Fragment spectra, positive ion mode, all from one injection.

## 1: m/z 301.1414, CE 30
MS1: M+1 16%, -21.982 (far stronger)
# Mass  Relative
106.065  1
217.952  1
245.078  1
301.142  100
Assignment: Tentative composition C16H22NaO4+. A better scan would help confirm this. RT 748 s.

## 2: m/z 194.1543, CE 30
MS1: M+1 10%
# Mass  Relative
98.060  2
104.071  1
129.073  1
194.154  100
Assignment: Composition C12H20NO+; not identified further. A better scan would help confirm this. RT 749 s.

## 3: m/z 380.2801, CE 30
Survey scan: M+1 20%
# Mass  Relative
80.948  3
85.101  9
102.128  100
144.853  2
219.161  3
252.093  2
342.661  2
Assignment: Tentative composition C22H38NO4+. RT 749 s.
Peaks:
- 85.101 = C6H13+
- 102.128 = C6H16N+

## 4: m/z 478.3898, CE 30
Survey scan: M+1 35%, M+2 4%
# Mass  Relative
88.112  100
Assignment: Tentative composition C29H52NO4+. Class: Steroids and steroid derivatives. A better scan would help confirm this. RT 749 s.
Peaks:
- 88.112 = C5H14N+

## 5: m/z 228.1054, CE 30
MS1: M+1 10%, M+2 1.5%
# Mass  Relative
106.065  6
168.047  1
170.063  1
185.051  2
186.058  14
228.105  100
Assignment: Mass differences fit C3H6 to 186.058. Formula candidates: C11H18NO2S+, score 0.82. If right, neutral C11H17NO2S, [M+H]+. Assuming C11H18NO2S+: fragment formulas: 186.058 C8H12NO2S+, 170.063 C8H12NOS+, 168.047 C8H10NOS+, 106.065 C7H8N+. RT 749 s.

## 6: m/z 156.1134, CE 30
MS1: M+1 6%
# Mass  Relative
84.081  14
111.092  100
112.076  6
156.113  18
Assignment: Likely formula C7H13N3O ([M+H]+, ion C7H14N3O+). Class: Carboxylic acids and derivatives. RT 750 s.
Peaks:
- 84.081 = C5H10N+
- 111.092 = C6H11N2+
- 112.076 = C6H10NO+
- 156.113 = C7H14N3O+ (precursor)

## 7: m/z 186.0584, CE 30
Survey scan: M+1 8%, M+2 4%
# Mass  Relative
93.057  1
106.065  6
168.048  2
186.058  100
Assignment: Tentative composition C8H12NO2S+. The call may need more than this one scan. RT 750 s.
Peaks:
- 93.057 = C6H7N+•
- 106.065 = C7H8N+
- 168.048 = C8H10NOS+
- 186.058 = C8H12NO2S+ (precursor)

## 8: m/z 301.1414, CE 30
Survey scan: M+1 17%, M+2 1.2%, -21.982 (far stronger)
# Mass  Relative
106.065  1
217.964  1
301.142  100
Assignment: Tentative composition C16H22NaO4+. A better scan would help confirm this. RT 751 s.

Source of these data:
Sample origin: Arabidopsis thaliana
Mass spectrometer: Thermo Q Exactive HF hybrid Orbitrap
Sample: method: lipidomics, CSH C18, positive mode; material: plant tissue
Data set: Arabidopsis Nit1 knockout metabolomics
